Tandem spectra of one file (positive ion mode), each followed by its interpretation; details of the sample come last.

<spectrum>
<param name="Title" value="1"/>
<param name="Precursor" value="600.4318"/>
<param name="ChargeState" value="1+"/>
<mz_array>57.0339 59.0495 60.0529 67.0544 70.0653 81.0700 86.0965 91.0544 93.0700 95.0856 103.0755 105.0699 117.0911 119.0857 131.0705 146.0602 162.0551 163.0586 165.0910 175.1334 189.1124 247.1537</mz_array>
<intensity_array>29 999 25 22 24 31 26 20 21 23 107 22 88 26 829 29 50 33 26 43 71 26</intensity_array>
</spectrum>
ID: Low-mass fragments fit 131.0705 C6H11O3+, 117.0911 C6H13O2+, 103.0755 C5H11O2+, 59.0495 C3H7O+. Candidate ion formulas, none certain: C29H62NO11+, score 0.42. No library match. Eluted at 166 s.

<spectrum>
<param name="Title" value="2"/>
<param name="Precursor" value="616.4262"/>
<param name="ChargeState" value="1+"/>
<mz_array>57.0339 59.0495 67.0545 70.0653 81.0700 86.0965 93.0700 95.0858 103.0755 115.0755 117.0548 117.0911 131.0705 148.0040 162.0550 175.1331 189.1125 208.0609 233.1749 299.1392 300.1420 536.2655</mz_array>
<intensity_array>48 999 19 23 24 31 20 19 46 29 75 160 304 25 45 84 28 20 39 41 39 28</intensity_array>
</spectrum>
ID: Best ion formula, uncertain: C29H62NO12+. Confidence 0.72. Eluted at 167 s.
Peaks:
  57.0339 C3H5O+
  59.0495 C3H7O+
  103.0755 C5H11O2+
  117.0548 C5H9O3+
  117.0911 C6H13O2+
  131.0705 C6H11O3+
  162.0550 C9H8NO2+
  175.1331 C9H19O3+

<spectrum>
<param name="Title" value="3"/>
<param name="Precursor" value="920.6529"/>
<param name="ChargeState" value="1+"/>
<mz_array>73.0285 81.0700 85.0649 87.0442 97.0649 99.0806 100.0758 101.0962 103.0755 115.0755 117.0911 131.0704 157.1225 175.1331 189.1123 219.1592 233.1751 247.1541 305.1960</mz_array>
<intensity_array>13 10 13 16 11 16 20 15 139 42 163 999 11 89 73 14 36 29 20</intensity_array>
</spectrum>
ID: Best ion formula, uncertain: C45H94NO17+. Confidence 0.66. Eluted at 183 s.
Peaks:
  103.0755 C5H11O2+
  115.0755 C6H11O2+
  117.0911 C6H13O2+
  131.0704 C6H11O3+
  175.1331 C9H19O3+
  189.1123 C9H17O4+
Candidates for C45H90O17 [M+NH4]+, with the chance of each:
  0.12 CC(O)COC(C)COC(C)COC(C)COC(C)COC(C)COC(C)COC(C)COC(C)COC(C)COC(C)COC(C)COC(C)COC(C)COC(C)C(=O)O (in silico)
  0.05 CC(O)COC(C)COC(C)COC(C)COC(C)COC(C)COC(C)COC(C)COC(C)COC(C)COC(C)COC(C)COC(C)COC(C)COCCC(=O)O
  0.83 none of these

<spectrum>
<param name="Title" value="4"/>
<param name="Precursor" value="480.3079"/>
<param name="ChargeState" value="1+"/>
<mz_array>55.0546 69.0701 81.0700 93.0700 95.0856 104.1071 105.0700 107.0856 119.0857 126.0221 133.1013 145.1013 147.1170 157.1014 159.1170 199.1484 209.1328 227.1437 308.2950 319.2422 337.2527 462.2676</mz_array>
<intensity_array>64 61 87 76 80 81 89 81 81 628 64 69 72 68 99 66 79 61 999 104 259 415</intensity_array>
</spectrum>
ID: [M+H]+ of C23H46NO7P; a weak lead is GP-NAE 18:1, CCCCCCCCC=CCCCCCCCC(=O)NCCOP(=O)(O)OCC(O)CO or something close to it. Confidence 0.61. Eluted at 196 s.
Peaks:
  55.0546 C4H7+
  69.0701 C5H9+
  81.0700 C6H9+
  93.0700 C7H9+
  95.0856 C7H11+
  104.1071 C5H14NO+
  105.0700 C8H9+
  107.0856 C8H11+
  119.0857 C9H11+
  133.1013 C10H13+
  145.1013 C11H13+
  147.1170 C11H15+
  157.1014 C12H13+
  159.1170 C12H15+
  199.1484 C15H19+
  209.1328 C16H17+
  227.1437 C16H19O+
  308.2950 C20H38NO+ (loss of C3H9O6P)
Candidates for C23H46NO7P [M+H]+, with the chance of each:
  0.61 GP-NAE 18:1, CCCCCCCCC=CCCCCCCCC(=O)NCCOP(=O)(O)OCC(O)CO
  0.39 none of these

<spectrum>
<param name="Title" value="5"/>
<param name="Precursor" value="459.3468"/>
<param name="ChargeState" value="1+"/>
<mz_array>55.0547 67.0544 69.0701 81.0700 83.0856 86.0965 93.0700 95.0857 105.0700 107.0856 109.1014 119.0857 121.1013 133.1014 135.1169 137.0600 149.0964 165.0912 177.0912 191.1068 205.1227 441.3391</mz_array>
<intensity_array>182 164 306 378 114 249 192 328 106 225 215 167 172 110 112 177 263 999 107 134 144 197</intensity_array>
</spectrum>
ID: Low-mass fragments fit 165.0912 C10H13O2+, 149.0964 C10H13O+, 137.0600 C8H9O2+, 135.1169 C10H15+, 133.1014 C10H13+, 121.1013 C9H13+, 119.0857 C9H11+, 109.1014 C8H13+, 107.0856 C8H11+, 105.0700 C8H9+, 95.0857 C7H11+, 93.0700 C7H9+, 86.0965 C5H12N+, 83.0856 C6H11+, 81.0700 C6H9+, 69.0701 C5H9+, 67.0544 C5H7+, 55.0547 C4H7+. Formula: undetermined. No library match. Eluted at 196 s.

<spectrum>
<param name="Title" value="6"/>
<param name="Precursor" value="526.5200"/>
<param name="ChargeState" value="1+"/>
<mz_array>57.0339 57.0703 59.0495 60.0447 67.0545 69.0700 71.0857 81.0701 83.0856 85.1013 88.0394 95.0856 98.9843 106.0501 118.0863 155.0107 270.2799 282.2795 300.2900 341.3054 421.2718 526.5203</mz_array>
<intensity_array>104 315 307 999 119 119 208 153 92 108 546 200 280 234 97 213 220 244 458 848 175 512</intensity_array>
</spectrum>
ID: Candidate ion formulas, none certain: C33H68NO3+, score 0.77. If right, neutral C33H67NO3, [M+H]+. Under C33H68NO3+: assigned ions: 341.3054 C21H41O3+, 300.2900 C18H38NO2+, 282.2795 C18H36NO+, 270.2799 C17H36NO+, 118.0863 C5H12NO2+, 106.0501 C3H8NO3+, 95.0856 C7H11+, 88.0394 C3H6NO2+, 85.1013 C6H13+, 83.0856 C6H11+, 81.0701 C6H9+, 71.0857 C5H11+, 69.0700 C5H9+, 67.0545 C5H7+, 60.0447 C2H6NO+, 59.0495 C3H7O+, 57.0703 C4H9+, 57.0339 C3H5O+. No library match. Eluted at 209 s.

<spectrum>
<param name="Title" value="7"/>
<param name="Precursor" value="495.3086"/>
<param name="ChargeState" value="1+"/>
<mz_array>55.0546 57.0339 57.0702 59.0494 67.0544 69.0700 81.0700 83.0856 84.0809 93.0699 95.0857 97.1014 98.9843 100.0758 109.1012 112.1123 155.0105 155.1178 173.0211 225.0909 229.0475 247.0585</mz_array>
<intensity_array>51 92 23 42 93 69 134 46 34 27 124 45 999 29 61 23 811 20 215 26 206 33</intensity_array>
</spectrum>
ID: Ion C24H48O8P+, likely [M+H]+ of C24H47O8P; structure open. Class: Glycerophospholipids. Confidence 0.99. Eluted at 213 s.
Peaks:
  55.0546 C4H7+
  57.0339 C3H5O+
  59.0494 C3H7O+
  67.0544 C5H7+
  69.0700 C5H9+
  81.0700 C6H9+
  83.0856 C6H11+
  95.0857 C7H11+
  97.1014 C7H13+
  98.9843 H4O4P+
  109.1012 C8H13+
  155.0105 C3H8O5P+
  173.0211 C3H10O6P+
  229.0475 C6H14O7P+

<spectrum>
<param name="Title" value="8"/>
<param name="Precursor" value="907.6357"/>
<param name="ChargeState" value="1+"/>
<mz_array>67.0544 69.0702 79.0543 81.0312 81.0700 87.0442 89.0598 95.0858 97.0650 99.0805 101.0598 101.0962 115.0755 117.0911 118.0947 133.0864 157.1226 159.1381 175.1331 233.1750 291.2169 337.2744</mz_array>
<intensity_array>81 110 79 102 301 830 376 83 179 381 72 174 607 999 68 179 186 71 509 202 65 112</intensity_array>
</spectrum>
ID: Low-mass fragments fit 159.1381 C9H19O2+, 157.1226 C9H17O2+, 133.0864 C6H13O3+, 117.0911 C6H13O2+, 115.0755 C6H11O2+, 101.0962 C6H13O+, 101.0598 C5H9O2+, 99.0805 C6H11O+, 97.0650 C6H9O+, 95.0858 C7H11+, 89.0598 C4H9O2+, 87.0442 C4H7O2+, 81.0700 C6H9+, 79.0543 C6H7+, 69.0702 C5H9+, 67.0544 C5H7+. Formula: undetermined. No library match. Eluted at 252 s.

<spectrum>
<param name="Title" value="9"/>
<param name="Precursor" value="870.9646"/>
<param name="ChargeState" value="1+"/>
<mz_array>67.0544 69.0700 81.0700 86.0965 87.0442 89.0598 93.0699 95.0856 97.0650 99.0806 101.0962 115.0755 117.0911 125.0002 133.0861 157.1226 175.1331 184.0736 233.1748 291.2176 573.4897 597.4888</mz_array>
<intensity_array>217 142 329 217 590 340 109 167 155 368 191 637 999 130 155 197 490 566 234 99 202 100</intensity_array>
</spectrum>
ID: Low-mass fragments fit 157.1226 C9H17O2+, 133.0861 C6H13O3+, 117.0911 C6H13O2+, 115.0755 C6H11O2+, 101.0962 C6H13O+, 99.0806 C6H11O+, 97.0650 C6H9O+, 95.0856 C7H11+, 93.0699 C7H9+, 89.0598 C4H9O2+, 87.0442 C4H7O2+, 86.0965 C5H12N+, 81.0700 C6H9+, 69.0700 C5H9+, 67.0544 C5H7+. Formula: undetermined. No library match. Eluted at 255 s.

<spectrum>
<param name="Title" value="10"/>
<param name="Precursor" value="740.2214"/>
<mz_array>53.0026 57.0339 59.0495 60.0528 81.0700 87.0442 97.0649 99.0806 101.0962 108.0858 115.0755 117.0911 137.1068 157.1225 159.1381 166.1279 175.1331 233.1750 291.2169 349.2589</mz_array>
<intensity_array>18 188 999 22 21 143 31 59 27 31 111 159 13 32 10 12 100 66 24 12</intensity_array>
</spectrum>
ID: Low-mass fragments fit 117.0911 C6H13O2+, 115.0755 C6H11O2+, 99.0806 C6H11O+, 87.0442 C4H7O2+, 59.0495 C3H7O+, 57.0339 C3H5O+. Candidate ion formulas, none certain: C36H38NO16+, score 0.19. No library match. Eluted at 270 s.

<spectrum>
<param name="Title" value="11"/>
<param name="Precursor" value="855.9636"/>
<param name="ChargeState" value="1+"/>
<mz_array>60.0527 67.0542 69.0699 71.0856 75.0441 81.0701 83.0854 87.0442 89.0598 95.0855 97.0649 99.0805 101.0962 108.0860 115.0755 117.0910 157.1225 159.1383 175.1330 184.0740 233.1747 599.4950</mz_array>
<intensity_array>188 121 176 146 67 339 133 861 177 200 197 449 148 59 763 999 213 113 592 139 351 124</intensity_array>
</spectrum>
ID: Low-mass fragments fit 159.1383 C9H19O2+, 157.1225 C9H17O2+, 117.0910 C6H13O2+, 115.0755 C6H11O2+, 101.0962 C6H13O+, 99.0805 C6H11O+, 97.0649 C6H9O+, 95.0855 C7H11+, 89.0598 C4H9O2+, 87.0442 C4H7O2+, 83.0854 C6H11+, 81.0701 C6H9+, 75.0441 C3H7O2+, 71.0856 C5H11+, 69.0699 C5H9+, 67.0542 C5H7+. Formula: undetermined. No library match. Eluted at 294 s.

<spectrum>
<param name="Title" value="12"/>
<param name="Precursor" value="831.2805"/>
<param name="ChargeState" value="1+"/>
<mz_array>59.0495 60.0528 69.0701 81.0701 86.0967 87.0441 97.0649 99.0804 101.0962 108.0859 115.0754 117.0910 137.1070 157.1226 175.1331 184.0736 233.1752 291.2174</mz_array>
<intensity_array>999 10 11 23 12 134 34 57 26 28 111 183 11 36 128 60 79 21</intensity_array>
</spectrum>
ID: Low-mass fragments fit 117.0910 C6H13O2+, 115.0754 C6H11O2+, 99.0804 C6H11O+, 87.0441 C4H7O2+, 59.0495 C3H7O+. Formula: undetermined. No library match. Eluted at 316 s.

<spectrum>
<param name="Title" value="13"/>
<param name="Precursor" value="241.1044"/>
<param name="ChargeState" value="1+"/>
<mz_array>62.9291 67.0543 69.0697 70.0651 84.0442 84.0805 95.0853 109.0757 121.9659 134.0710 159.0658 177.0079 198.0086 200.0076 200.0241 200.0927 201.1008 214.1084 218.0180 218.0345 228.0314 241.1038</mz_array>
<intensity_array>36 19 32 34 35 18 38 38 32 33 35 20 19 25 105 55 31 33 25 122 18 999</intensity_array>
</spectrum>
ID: Low-mass fragments fit 134.0710 C7H8N3+, 109.0757 C6H9N2+, 95.0853 C7H11+, 84.0805 C5H10N+, 84.0442 C4H6NO+, 70.0651 C4H8N+, 69.0697 C5H9+, 67.0543 C5H7+. Formula: undetermined. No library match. Eluted at 324 s.

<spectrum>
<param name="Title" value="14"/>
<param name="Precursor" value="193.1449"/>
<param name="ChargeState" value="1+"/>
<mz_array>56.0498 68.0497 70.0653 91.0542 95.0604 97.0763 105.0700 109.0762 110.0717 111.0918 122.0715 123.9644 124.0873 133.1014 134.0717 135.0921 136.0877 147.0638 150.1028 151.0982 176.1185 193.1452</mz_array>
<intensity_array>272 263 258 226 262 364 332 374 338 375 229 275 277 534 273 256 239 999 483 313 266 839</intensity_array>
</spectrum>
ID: Composition C10H17N4+; not identified further. This ion alone may not settle the call. Confidence 0.97. Eluted at 328 s.
Peaks:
  56.0498 C3H6N+ (loss of C7H11N3)
  68.0497 C4H6N+ (loss of C6H11N3)
  70.0653 C4H8N+ (loss of C6H9N3)
  91.0542 C7H7+ (loss of C3H10N4)
  95.0604 C5H7N2+ (loss of C5H10N2)
  97.0763 C5H9N2+ (loss of C5H8N2)
  105.0700 C8H9+ (loss of C2H8N4)
  109.0762 C6H9N2+ (loss of C4H8N2)
  110.0717 C5H8N3+ (loss of C5H9N)
  111.0918 C6H11N2+ (loss of C4H6N2)
  122.0715 C6H8N3+ (loss of C4H9N)
  124.0873 C6H10N3+ (loss of C4H7N)
  134.0717 C7H8N3+ (loss of C3H9N)
  135.0921 C8H11N2+ (loss of C2H6N2)
  136.0877 C7H10N3+ (loss of C3H7N)
  150.1028 C8H12N3+ (loss of C2H5N)
  151.0982 C7H11N4+ (loss of C3H6)
  176.1185 C10H14N3+ (loss of NH3)
  193.1452 precursor

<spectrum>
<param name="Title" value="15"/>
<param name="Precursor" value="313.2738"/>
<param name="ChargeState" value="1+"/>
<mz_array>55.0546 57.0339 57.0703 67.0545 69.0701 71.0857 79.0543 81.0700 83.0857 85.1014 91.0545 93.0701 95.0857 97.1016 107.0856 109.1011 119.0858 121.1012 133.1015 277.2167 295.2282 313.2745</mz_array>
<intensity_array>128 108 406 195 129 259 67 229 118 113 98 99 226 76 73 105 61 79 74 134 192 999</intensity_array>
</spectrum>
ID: Likely the lipid MG 16:0 (C19H38O4, [M+H-H2O]+). Confidence 0.86. Eluted at 345 s.
Peaks:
  55.0546 C4H7+
  57.0339 C3H5O+
  57.0703 C4H9+
  67.0545 C5H7+
  69.0701 C5H9+
  71.0857 C5H11+
  79.0543 C6H7+
  81.0700 C6H9+
  83.0857 C6H11+
  85.1014 C6H13+
  91.0545 C7H7+
  93.0701 C7H9+
  95.0857 C7H11+
  97.1016 C7H13+
  107.0856 C8H11+
  109.1011 C8H13+
  119.0858 C9H11+ (loss of C10H26O3)
  121.1012 C9H13+ (loss of C10H24O3)
  133.1015 C10H13+ (loss of C9H24O3)
  313.2745 precursor

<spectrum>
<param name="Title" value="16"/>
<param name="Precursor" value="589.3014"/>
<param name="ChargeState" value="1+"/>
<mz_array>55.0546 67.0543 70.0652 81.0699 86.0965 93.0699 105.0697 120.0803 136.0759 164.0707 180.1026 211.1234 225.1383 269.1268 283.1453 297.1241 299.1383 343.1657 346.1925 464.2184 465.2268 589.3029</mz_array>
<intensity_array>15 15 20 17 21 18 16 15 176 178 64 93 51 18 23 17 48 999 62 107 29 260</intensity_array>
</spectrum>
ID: [M+H]+ of C33H40N4O6; a weak lead is C=CC1=C(C)C(CC2=NC(=Cc3[nH]c(CC4NC(=O)C(C)=C4CC)c(C)c3CCC(=O)O)C(CCC(=O)O)=C2C)NC1=O or something close to it. Class: Tetrapyrroles and derivatives. Confidence 0.52. Eluted at 347 s.
Peaks:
  136.0759 C8H10NO+
  164.0707 C9H10NO2+
  180.1026 C10H14NO2+
  211.1234 C14H15N2+
  225.1383 C15H17N2+
  299.1383 C17H19N2O3+
  343.1657 C19H23N2O4+
  346.1925 C22H24N3O+
  464.2184 C26H30N3O5+ (loss of C7H11NO)
  589.3029 precursor
Candidates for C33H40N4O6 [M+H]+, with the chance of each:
  0.37 C=CC1=C(C)C(CC2=NC(=Cc3[nH]c(CC4NC(=O)C(C)=C4CC)c(C)c3CCC(=O)O)C(CCC(=O)O)=C2C)NC1=O
  0.63 none of these

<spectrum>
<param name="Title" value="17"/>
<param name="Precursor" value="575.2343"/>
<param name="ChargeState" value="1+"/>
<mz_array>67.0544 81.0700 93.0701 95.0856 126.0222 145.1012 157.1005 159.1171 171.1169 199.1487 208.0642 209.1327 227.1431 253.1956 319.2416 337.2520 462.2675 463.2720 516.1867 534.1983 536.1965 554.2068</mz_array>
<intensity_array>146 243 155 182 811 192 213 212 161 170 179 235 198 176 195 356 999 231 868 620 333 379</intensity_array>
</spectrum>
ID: Low-mass fragments fit 171.1169 C13H15+, 159.1171 C12H15+, 145.1012 C11H13+, 95.0856 C7H11+, 93.0701 C7H9+, 81.0700 C6H9+, 67.0544 C5H7+. Formula: undetermined. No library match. Eluted at 349 s.

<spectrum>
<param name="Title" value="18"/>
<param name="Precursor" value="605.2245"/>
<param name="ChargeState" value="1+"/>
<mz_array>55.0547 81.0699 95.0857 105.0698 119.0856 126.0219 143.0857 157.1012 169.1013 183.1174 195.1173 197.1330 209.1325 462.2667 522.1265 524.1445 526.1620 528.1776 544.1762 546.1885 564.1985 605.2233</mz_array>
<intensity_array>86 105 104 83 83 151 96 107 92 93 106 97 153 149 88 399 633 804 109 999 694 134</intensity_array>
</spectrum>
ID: Low-mass fragments fit 169.1013 C13H13+, 157.1012 C12H13+, 143.0857 C11H11+, 119.0856 C9H11+, 105.0698 C8H9+, 95.0857 C7H11+, 81.0699 C6H9+, 55.0547 C4H7+. Candidate ion formulas, none certain: C31H33N4O9+, score 0.32. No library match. Eluted at 351 s.

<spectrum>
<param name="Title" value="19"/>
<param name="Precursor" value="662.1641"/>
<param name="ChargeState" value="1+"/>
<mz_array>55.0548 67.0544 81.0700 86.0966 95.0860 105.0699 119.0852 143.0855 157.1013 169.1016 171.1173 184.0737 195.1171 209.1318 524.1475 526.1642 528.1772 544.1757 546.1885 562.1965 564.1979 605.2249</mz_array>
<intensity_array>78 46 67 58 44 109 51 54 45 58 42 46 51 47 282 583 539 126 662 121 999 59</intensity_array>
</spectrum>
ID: Low-mass fragments fit 169.1016 C13H13+, 143.0855 C11H11+, 119.0852 C9H11+, 105.0699 C8H9+, 86.0966 C5H12N+, 81.0700 C6H9+, 55.0548 C4H7+. Formula: undetermined. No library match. Eluted at 353 s.

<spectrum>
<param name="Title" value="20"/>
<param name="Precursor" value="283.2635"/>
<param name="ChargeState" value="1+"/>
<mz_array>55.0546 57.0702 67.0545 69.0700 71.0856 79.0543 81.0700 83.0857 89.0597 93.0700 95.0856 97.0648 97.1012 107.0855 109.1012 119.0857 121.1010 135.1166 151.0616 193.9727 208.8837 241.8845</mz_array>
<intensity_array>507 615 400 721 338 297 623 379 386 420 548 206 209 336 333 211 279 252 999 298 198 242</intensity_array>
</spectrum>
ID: Low-mass fragments fit 109.1012 C8H13+, 97.1012 C7H13+, 97.0648 C6H9O+, 95.0856 C7H11+, 89.0597 C4H9O2+, 83.0857 C6H11+, 81.0700 C6H9+, 79.0543 C6H7+, 71.0856 C5H11+, 69.0700 C5H9+, 67.0545 C5H7+, 57.0702 C4H9+, 55.0546 C4H7+. Formula: undetermined. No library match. Eluted at 359 s.

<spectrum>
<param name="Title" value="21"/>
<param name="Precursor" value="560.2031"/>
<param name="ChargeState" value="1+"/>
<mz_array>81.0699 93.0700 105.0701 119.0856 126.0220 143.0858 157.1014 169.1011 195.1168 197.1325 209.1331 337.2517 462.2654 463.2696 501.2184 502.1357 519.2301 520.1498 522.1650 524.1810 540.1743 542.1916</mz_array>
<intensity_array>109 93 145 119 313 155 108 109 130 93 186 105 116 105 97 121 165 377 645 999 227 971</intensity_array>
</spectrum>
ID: Neutral losses: H2O to 542.1916, 2 H2O to 524.1810. Low-mass fragments fit 169.1011 C13H13+, 157.1014 C12H13+, 143.0858 C11H11+, 119.0856 C9H11+, 105.0701 C8H9+, 93.0700 C7H9+, 81.0699 C6H9+. Formula: undetermined. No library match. Eluted at 360 s.

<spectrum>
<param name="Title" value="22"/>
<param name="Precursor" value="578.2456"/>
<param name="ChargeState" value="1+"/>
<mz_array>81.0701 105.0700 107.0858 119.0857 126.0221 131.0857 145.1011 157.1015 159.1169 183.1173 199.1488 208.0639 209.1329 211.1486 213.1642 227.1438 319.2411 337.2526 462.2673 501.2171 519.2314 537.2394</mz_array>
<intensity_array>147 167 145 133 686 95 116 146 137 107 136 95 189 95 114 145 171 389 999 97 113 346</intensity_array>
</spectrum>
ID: Best ion formula, uncertain: C26H44NO9S2+. Class: Steroids and steroid derivatives. Confidence 0.85. Eluted at 361 s.
Peaks:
  81.0701 C6H9+
  105.0700 C8H9+
  107.0858 C8H11+
  119.0857 C9H11+
  126.0221 C2H8NO3S+
  131.0857 C10H11+
  145.1011 C11H13+
  157.1015 C12H13+
  159.1169 C12H15+
  183.1173 C14H15+
  199.1488 C15H19+
  208.0639 C7H14NO4S+
  209.1329 C16H17+
  211.1486 C16H19+
  213.1642 C16H21+
  227.1438 C16H19O+
  337.2526 C24H33O+
  501.2171 C24H37O9S+ (loss of C2H7NS)
  519.2314 C24H41NO7S2+•

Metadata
Source: Mus musculus
Acquired on: Q Exactive
Preparation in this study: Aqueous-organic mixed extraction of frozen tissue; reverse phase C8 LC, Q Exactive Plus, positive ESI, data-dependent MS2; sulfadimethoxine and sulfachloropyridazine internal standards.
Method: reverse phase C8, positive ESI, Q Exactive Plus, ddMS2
Time: 12 days post infection
Material: colon contents
Treatment: uninfected control
Dataset: Mice GIMap Large-Intestine Positive
